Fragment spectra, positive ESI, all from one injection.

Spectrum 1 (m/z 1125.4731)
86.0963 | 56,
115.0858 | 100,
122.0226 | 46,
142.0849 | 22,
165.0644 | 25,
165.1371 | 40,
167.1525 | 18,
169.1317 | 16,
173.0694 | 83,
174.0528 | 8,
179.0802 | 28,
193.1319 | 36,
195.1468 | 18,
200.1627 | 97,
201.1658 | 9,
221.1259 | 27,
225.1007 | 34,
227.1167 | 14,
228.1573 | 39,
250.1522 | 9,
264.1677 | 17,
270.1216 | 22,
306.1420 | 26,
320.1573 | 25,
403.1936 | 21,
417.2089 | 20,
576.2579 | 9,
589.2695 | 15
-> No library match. No confident formula. Low-mass fragments fit 167.1525 C10H19N2+, 165.1371 C10H17N2+, 115.0858 C5H11N2O+, 86.0963 C5H12N+. Often a marker: 86.0963 (leucine or isoleucine immonium); isomers are possible. Retention time: 837 s.

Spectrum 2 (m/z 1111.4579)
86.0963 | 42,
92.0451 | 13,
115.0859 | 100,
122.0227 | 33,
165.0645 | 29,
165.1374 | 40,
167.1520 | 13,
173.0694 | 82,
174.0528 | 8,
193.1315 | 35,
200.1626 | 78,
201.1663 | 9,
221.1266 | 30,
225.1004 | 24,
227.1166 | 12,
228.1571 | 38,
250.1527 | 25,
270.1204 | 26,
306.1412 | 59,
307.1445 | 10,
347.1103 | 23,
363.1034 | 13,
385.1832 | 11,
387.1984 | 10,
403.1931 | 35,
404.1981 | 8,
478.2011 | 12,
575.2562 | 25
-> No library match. No confident formula. Low-mass fragments fit 165.1374 C10H17N2+, 115.0859 C5H11N2O+, 86.0963 C5H12N+. Often a marker: 86.0963 (leucine or isoleucine immonium); isomers are possible. Retention time: 815 s.

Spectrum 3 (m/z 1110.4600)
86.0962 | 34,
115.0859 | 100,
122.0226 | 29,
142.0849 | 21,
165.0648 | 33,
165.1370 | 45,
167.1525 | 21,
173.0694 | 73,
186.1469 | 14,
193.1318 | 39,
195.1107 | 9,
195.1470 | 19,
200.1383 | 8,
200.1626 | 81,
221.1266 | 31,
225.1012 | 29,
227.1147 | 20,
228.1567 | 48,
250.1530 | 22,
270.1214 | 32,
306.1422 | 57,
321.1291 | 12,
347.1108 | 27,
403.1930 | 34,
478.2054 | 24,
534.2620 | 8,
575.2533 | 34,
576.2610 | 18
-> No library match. No confident formula. Low-mass fragments fit 167.1525 C10H19N2+, 165.1370 C10H17N2+, 115.0859 C5H11N2O+, 86.0962 C5H12N+. Often a marker: 86.0962 (leucine or isoleucine immonium); isomers are possible. Retention time: 816 s.

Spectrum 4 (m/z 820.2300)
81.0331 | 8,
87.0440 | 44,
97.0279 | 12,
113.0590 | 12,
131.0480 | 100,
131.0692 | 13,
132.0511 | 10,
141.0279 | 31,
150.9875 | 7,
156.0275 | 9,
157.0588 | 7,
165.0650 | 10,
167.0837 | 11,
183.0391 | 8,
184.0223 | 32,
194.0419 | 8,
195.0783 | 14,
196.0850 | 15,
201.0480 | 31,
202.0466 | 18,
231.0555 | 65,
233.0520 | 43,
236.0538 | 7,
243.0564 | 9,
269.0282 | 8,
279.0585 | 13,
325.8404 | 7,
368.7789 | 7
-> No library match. No confident formula. Low-mass fragments fit 141.0279 C5H5N2O3+, 113.0590 C6H9O2+, 97.0279 C5H5O2+, 87.0440 C4H7O2+, 81.0331 C5H5O+. Retention time: 834 s.

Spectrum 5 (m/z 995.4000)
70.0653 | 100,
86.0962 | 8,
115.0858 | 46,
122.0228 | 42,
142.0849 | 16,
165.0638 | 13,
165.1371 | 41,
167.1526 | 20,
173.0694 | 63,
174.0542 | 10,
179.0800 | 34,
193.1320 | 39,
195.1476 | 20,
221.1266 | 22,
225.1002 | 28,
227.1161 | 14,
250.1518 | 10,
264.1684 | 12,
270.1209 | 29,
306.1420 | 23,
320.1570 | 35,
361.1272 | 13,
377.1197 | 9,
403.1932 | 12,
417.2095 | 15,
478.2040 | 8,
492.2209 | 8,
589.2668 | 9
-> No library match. No confident formula. Low-mass fragments fit 167.1526 C10H19N2+, 165.1371 C10H17N2+, 115.0858 C5H11N2O+, 86.0962 C5H12N+, 70.0653 C4H8N+. Often a marker: 70.0653 (proline immonium); isomers are possible. Retention time: 822 s.

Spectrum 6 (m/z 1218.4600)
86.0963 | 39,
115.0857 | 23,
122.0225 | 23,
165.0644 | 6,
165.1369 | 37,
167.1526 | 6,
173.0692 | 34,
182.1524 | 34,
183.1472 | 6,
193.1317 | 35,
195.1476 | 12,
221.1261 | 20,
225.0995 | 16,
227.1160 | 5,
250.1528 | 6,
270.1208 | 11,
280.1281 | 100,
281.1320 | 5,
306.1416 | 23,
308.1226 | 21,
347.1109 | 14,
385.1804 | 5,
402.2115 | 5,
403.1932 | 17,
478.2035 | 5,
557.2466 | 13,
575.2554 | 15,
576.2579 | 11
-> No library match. No confident formula. Low-mass fragments fit 167.1526 C10H19N2+, 165.1369 C10H17N2+, 115.0857 C5H11N2O+, 86.0963 C5H12N+. Often a marker: 86.0963 (leucine or isoleucine immonium); isomers are possible. Retention time: 813 s.

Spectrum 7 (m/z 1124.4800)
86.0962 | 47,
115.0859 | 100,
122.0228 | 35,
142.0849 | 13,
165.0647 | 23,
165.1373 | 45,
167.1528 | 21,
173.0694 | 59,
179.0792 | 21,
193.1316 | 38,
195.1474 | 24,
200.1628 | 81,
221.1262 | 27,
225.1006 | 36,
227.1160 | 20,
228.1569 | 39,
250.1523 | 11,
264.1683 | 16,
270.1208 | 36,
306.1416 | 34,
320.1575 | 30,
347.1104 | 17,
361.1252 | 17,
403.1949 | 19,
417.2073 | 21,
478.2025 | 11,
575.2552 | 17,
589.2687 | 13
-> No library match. No confident formula. Low-mass fragments fit 167.1528 C10H19N2+, 165.1373 C10H17N2+, 115.0859 C5H11N2O+, 86.0962 C5H12N+. Often a marker: 86.0962 (leucine or isoleucine immonium); isomers are possible. Retention time: 837 s.

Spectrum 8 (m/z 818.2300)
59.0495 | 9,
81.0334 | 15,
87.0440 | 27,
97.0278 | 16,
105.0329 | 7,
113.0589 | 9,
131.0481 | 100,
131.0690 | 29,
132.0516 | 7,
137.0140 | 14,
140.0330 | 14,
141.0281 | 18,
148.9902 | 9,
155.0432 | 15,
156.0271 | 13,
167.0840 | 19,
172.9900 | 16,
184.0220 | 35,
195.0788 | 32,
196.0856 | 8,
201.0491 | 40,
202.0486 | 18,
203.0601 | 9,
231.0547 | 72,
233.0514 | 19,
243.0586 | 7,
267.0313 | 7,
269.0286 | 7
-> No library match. No confident formula. Low-mass fragments fit 141.0281 C5H5N2O3+, 140.0330 C6H6NO3+, 97.0278 C5H5O2+, 87.0440 C4H7O2+, 81.0334 C5H5O+, 59.0495 C3H7O+. Retention time: 832 s.

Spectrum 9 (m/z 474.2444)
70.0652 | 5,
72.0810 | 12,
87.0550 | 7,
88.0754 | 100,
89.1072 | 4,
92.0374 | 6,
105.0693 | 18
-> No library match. No confident formula. Low-mass fragments fit 105.0693 C8H9+, 88.0754 C4H10NO+, 87.0550 C3H7N2O+, 72.0810 C4H10N+. Retention time: 859 s.

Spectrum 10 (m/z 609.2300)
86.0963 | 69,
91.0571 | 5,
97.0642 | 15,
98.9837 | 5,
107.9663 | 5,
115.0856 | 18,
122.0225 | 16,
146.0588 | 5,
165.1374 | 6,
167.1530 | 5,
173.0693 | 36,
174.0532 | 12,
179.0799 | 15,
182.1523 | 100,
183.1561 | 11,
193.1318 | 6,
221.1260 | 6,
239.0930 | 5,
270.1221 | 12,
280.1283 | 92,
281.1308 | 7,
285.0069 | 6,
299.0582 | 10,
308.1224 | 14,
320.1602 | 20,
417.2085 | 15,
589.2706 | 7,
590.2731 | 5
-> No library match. No confident formula. Low-mass fragments fit 167.1530 C10H19N2+, 165.1374 C10H17N2+, 115.0856 C5H11N2O+, 97.0642 C6H9O+, 86.0963 C5H12N+. Often a marker: 86.0963 (leucine or isoleucine immonium); isomers are possible. Retention time: 821 s.

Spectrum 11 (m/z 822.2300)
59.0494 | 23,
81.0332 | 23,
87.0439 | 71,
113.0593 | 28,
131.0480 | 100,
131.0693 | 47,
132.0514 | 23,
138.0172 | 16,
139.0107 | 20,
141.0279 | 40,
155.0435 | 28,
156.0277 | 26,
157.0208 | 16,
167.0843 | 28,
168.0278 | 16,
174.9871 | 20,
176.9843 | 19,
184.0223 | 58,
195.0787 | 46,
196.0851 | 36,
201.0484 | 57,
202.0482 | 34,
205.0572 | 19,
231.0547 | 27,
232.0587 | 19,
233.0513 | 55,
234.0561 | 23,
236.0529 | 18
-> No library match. No confident formula. Low-mass fragments fit 155.0435 C6H7N2O3+, 141.0279 C5H5N2O3+, 131.0693 C6H11O3+, 113.0593 C6H9O2+, 87.0439 C4H7O2+, 81.0332 C5H5O+, 59.0494 C3H7O+. Retention time: 857 s.

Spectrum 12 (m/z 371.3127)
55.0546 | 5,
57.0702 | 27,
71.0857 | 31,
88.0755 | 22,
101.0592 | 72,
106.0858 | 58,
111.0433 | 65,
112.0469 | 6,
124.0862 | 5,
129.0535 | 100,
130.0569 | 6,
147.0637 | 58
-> [M+H]+ of C22H42O4, probably Di(2-ethylhexyl) adipate, CCCCC(CC)COC(=O)CCCCC(=O)OCC(CC)CCCC. (p = 0.86). Retention time: 869 s.
Chance of each structure for C22H42O4 [M+H]+: Di(2-ethylhexyl) adipate, CCCCC(CC)COC(=O)CCCCC(=O)OCC(CC)CCCC, p=0.86; none of these, p=0.14
Annotated peaks: 55.0546: C4H7+; 57.0702: C4H9+; 71.0857: C5H11+; 101.0592: C5H9O2+; 111.0433: C6H7O2+; 129.0535: C6H9O3+; 147.0637: C6H11O4+

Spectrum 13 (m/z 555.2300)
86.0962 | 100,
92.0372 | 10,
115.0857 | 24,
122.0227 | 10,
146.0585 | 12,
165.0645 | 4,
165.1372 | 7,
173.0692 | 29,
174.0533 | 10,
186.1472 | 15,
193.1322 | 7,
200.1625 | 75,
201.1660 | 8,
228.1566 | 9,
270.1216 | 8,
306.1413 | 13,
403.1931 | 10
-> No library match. No confident formula. Low-mass fragments fit 165.1372 C10H17N2+, 115.0857 C5H11N2O+, 86.0962 C5H12N+. Often a marker: 86.0962 (leucine or isoleucine immonium); isomers are possible. Retention time: 815 s.

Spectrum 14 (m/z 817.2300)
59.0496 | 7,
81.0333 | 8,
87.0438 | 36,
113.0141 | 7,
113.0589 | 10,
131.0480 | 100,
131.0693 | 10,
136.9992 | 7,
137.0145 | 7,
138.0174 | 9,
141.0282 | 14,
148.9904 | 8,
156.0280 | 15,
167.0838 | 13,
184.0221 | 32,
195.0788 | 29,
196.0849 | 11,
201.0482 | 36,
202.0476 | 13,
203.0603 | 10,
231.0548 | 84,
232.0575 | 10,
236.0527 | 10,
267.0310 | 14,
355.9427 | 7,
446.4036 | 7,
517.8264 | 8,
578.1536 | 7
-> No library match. No confident formula. Low-mass fragments fit 141.0282 C5H5N2O3+, 113.0589 C6H9O2+, 87.0438 C4H7O2+, 81.0333 C5H5O+. Retention time: 831 s.

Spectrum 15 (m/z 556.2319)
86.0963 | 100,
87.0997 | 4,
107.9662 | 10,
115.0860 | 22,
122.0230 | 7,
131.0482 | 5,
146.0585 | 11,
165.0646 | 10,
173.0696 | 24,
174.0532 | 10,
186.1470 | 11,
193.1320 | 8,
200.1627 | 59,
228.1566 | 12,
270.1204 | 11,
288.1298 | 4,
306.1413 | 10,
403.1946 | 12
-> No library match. No confident formula. Low-mass fragments fit 115.0860 C5H11N2O+, 86.0963 C5H12N+. Often a marker: 86.0963 (leucine or isoleucine immonium); isomers are possible. Retention time: 816 s.

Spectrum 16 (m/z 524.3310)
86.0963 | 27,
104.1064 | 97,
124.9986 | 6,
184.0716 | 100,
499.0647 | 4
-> Ion C25H51NO8P+, likely [M+H]+ of C25H50NO8P; structure open. (p = 0.98). Retention time: 891 s.
Annotated peaks: 86.0963: C5H12N+; 104.1064: C5H14NO+; 124.9986: C2H6O4P+; 184.0716: C5H15NO4P+

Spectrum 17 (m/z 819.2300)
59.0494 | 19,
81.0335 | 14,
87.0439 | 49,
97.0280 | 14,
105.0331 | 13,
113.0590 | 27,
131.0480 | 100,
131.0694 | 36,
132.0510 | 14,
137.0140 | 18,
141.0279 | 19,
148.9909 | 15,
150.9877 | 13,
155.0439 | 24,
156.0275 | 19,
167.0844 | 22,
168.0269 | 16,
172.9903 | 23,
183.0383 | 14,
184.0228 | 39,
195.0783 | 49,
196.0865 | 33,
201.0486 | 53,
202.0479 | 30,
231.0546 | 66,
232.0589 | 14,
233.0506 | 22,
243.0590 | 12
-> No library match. No confident formula. Low-mass fragments fit 155.0439 C6H7N2O3+, 141.0279 C5H5N2O3+, 131.0694 C6H11O3+, 113.0590 C6H9O2+, 97.0280 C5H5O2+, 87.0439 C4H7O2+, 81.0335 C5H5O+, 59.0494 C3H7O+. Retention time: 863 s.

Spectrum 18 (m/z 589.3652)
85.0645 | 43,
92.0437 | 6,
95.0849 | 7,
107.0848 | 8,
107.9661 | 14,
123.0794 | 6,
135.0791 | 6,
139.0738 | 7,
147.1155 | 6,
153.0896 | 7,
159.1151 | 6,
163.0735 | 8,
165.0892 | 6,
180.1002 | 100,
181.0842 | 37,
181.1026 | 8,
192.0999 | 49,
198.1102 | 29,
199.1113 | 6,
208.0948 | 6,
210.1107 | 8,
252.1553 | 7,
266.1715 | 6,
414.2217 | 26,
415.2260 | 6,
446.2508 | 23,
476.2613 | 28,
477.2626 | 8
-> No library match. No confident formula. Low-mass fragments fit 159.1151 C12H15+, 147.1155 C11H15+, 107.0848 C8H11+, 95.0849 C7H11+, 85.0645 C5H9O+. Retention time: 820 s.

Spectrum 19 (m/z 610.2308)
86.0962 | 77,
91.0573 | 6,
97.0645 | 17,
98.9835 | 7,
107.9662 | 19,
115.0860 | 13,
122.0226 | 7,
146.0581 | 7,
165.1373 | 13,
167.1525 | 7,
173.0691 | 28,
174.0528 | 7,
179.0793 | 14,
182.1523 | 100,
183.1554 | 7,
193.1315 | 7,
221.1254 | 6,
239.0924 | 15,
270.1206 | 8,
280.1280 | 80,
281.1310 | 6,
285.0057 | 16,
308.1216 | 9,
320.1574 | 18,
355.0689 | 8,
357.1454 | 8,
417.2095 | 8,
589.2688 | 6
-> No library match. No confident formula. Low-mass fragments fit 167.1525 C10H19N2+, 165.1373 C10H17N2+, 115.0860 C5H11N2O+, 97.0645 C6H9O+, 86.0962 C5H12N+. Often a marker: 86.0962 (leucine or isoleucine immonium); isomers are possible. Retention time: 819 s.

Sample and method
Organism: Theonella swinhoei
Acquired on: Q Exactive
Material: whole sponge
Strain: yellow chemotype
Project: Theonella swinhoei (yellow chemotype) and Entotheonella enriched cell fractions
